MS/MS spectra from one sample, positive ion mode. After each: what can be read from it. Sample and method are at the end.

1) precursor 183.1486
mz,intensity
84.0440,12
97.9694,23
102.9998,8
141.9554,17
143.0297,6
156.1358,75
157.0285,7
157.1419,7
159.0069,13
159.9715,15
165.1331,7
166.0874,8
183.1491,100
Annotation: Ion formula C10H19N2O+; adduct and structure open. This scan alone may not settle the call. Much of the strong signal is not assigned to this ion. Retention 155 s.

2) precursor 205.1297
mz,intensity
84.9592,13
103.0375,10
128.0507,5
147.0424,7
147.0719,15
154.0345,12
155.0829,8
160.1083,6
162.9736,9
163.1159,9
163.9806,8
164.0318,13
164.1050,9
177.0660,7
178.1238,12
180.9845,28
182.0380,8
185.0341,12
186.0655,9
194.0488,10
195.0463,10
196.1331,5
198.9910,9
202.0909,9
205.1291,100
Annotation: Best ion formula, uncertain: C10H18N2NaO+. Another ion of the same compound would help confirm this. Retention 155 s.

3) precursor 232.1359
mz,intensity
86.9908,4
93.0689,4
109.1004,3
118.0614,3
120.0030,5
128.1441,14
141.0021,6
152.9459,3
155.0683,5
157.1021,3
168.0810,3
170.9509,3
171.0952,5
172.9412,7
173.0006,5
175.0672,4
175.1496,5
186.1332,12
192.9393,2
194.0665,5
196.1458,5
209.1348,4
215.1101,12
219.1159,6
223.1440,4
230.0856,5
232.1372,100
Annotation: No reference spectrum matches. Formula: undetermined. Neutral losses: NH3 to 215.1101. Fragments with one fitting formula: 109.1004 C8H13+. Retention 157 s.

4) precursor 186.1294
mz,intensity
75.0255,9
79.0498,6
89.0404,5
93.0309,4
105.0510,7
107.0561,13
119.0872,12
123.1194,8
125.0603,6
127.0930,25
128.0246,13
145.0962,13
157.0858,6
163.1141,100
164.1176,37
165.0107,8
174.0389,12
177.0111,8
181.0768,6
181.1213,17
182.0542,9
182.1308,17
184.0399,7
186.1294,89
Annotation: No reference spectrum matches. Formula: undetermined. Retention 158 s.

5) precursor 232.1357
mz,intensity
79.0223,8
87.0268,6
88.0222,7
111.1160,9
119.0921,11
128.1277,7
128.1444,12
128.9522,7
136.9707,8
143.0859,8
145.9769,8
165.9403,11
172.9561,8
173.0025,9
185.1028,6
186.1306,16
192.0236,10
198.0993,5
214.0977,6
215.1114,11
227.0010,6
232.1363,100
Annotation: Best ion formula, uncertain: C11H22NO2S+. The call may need more than this one scan. Retention 159 s.

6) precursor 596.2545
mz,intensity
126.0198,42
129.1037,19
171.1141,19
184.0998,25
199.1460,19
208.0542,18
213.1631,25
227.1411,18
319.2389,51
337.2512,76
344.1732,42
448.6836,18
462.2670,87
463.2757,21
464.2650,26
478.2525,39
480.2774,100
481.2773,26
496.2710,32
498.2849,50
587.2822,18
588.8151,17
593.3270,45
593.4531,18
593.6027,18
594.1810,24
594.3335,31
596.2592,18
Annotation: [M+H]+ of C26H45NO10S2; a weak lead is 3-Sulfocholyltaurine, CC(CCC(=O)NCCS(=O)(=O)O)C1CCC2C3C(O)CC4CC(OS(=O)(=O)O)CCC4(C)C3CC(O)C12C or something close to it. Class: Steroids and steroid derivatives. Confidence 0.51. Retention 163 s.
Candidates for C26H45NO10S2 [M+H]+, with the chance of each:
  3-Sulfocholyltaurine, CC(CCC(=O)NCCS(=O)(=O)O)C1CCC2C3C(O)CC4CC(OS(=O)(=O)O)CCC4(C)C3CC(O)C12C: 21%
  CC(CCC(=O)NCCS(=O)(=O)O)C1CCC2C3C(OS(=O)(=O)O)CC4CC(O)CCC4(C)C3CC(O)C12C: 9%
  not listed: 70%
Fragment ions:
  m/z 596.2592 precursor
  m/z 498.2849 C26H44NO6S+ (H2O4S lost)
  m/z 481.2773 C26H41O8+
  m/z 478.2525 C26H38O8+•
  m/z 344.1732 C13H30NO7S+
  m/z 337.2512 C24H33O+
  m/z 319.2389 C24H31+
  m/z 227.1411 C16H19O+
  m/z 213.1631 C16H21+
  m/z 208.0542 C11H12O2S+•
  m/z 199.1460 C15H19+

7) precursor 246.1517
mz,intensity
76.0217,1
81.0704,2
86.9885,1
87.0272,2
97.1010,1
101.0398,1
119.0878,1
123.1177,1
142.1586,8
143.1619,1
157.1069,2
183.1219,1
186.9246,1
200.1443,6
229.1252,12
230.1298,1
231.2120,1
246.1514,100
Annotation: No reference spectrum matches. Formula: undetermined. Neutral losses: NH3 to 229.1252. Fragments with one fitting formula: 142.1586 C9H20N+, 97.1010 C7H13+, 81.0704 C6H9+. Retention 169 s.

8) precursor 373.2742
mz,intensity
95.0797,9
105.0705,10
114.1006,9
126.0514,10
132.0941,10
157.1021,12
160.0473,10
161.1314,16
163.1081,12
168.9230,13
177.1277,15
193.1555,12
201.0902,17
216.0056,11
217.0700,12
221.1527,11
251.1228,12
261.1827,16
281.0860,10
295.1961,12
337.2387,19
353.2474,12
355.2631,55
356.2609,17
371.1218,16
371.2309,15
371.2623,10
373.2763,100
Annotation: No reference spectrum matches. Formula: undetermined. Neutral losses: H2O to 355.2631. Fragments with one fitting formula: 161.1314 C12H17+, 105.0705 C8H9+. Retention 169 s.

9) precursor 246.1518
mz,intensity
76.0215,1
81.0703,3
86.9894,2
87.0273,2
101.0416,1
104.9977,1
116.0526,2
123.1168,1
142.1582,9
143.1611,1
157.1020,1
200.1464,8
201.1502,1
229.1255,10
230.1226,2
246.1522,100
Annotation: [M+H]+ of C12H23NO2S; a weak lead is 2-octyl-1,3-thiazolidine-4-carboxylic acid, CCCCCCCCC1NC(C(=O)O)CS1 or something close to it. Class: Carboxylic acids and derivatives. Confidence 0.52. Retention 170 s.
Candidates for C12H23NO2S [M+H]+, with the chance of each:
  2-octyl-1,3-thiazolidine-4-carboxylic acid, CCCCCCCCC1NC(C(=O)O)CS1: 41%
  not listed: 59%
Fragment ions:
  m/z 246.1522 precursor
  m/z 229.1255 C12H21O2S+ (NH3 lost)
  m/z 200.1464 C11H22NS+ (CH2O2 lost)
  m/z 142.1582 C9H20N+
  m/z 123.1168 C9H15+
  m/z 116.0526 C5H10NS+
  m/z 101.0416 C5H9S+
  m/z 86.9894 C3H3OS+
  m/z 81.0703 C6H9+
  m/z 76.0215 C2H6NS+

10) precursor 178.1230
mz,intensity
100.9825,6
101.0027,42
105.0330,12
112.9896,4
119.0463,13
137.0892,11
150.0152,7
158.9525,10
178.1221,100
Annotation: Best ion formula, uncertain: C11H16NO+. This scan alone may not settle the call. Retention 171 s.

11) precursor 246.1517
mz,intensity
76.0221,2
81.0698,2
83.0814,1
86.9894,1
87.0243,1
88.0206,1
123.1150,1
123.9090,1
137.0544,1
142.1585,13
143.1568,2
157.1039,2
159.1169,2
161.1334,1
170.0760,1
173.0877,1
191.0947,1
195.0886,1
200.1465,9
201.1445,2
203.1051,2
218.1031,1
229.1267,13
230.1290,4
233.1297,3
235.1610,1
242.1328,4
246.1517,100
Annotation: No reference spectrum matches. Formula: undetermined. Neutral losses: CH2O2 to 200.1465. Fragments with one fitting formula: 142.1585 C9H20N+, 81.0698 C6H9+. Retention 171 s.

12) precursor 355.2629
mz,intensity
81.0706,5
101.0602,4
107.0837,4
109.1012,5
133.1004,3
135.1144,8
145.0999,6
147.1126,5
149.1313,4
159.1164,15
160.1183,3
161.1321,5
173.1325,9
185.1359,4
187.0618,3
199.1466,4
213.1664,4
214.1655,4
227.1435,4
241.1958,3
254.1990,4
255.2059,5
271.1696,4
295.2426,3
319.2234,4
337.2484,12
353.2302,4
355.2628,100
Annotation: Ion formula C24H35O2+; adduct and structure open. Possibly formed in the source. Retention 172 s.

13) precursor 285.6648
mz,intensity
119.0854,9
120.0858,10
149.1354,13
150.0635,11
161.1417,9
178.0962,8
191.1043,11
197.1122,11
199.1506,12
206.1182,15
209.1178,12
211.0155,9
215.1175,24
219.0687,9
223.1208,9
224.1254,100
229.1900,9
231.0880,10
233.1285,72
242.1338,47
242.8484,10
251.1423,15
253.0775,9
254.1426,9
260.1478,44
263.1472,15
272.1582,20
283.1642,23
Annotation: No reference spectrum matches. Formula: undetermined. Retention 172 s.

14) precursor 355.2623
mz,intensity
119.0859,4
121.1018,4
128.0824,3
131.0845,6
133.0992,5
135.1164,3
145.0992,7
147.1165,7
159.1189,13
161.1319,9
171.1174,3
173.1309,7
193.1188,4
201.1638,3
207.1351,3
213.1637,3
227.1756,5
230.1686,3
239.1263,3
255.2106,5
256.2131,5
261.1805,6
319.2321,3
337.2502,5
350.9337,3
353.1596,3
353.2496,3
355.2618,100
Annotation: Ion formula C24H35O2+; adduct and structure open. Possibly formed in the source. Retention 173 s.

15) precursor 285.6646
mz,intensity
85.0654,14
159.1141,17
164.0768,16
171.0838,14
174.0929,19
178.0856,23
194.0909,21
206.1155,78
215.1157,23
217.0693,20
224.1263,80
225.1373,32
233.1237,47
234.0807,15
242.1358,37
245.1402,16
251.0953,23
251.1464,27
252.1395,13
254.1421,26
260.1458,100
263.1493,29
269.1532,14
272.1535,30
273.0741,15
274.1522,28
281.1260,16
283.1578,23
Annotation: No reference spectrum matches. Formula: undetermined. Fragments with one fitting formula: 85.0654 C5H9O+. Retention 174 s.

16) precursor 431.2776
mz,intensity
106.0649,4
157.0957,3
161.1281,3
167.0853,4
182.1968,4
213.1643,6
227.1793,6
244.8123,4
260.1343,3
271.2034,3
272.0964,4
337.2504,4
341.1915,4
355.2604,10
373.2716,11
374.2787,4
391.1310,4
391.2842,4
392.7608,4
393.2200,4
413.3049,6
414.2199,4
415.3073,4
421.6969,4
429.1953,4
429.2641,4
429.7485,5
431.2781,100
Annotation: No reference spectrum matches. Tentative formulas, best first: C26H39O5+, score 0.14. Fragments with one fitting formula: 106.0649 C7H8N+. Retention 177 s.

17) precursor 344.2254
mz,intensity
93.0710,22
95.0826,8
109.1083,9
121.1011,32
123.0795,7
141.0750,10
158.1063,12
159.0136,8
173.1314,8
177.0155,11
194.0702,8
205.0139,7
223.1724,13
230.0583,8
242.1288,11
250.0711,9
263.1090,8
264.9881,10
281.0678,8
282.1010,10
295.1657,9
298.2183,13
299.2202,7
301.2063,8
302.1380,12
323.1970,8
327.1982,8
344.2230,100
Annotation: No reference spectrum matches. Formula: undetermined. Neutral losses: NH3 to 327.1982, CH2O2 to 298.2183. Fragments with one fitting formula: 121.1011 C9H13+. Retention 179 s.

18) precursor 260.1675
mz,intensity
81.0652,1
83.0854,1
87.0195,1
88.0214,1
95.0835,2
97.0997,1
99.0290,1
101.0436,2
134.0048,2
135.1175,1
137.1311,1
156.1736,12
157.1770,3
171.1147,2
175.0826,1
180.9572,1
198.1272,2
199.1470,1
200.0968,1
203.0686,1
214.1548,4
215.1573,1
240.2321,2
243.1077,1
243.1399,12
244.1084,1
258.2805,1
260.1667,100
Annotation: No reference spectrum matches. Formula: undetermined. Neutral losses: NH3 to 243.1399. Fragments with one fitting formula: 156.1736 C10H22N+, 97.0997 C7H13+, 83.0854 C6H11+. Retention 181 s.

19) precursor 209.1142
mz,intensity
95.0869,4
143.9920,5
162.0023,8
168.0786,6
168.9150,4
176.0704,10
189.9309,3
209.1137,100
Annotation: Best ion formula, uncertain: C10H18NaO3+. Another ion of the same compound would help confirm this. Retention 182 s.

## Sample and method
Species: Mus musculus
Instrument: maXis
Health: autism spectrum disorder model
Dataset: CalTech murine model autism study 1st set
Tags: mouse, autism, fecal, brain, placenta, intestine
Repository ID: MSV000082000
